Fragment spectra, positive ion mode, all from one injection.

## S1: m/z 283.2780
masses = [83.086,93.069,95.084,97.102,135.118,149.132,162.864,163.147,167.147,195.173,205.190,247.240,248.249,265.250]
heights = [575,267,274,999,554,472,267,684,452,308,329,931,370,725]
Small ions: 83.086 C6H11+. Retention 7.8 min.

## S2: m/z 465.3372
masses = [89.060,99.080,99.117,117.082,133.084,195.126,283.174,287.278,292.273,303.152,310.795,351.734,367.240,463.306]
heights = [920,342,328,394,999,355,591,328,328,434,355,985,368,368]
Tentative composition C29H46NaO3+. This ion alone may not settle the call. Much of the strong signal is not assigned to this ion. Retention 7.4 min.

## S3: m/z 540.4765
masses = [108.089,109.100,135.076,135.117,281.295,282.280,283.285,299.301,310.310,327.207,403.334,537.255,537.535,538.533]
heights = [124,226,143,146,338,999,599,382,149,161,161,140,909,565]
Tentative composition C34H63NNaO2+. This ion alone may not settle the call. Much of the strong signal is not assigned to this ion. Retention 9.6 min.

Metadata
Sample origin: Homo sapiens
MS platform: maXis
Study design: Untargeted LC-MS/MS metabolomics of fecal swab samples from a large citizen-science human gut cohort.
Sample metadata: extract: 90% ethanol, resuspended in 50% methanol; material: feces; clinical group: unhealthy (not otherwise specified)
Project: AmericanGut3K dataset
Tags: Fecal
Accession: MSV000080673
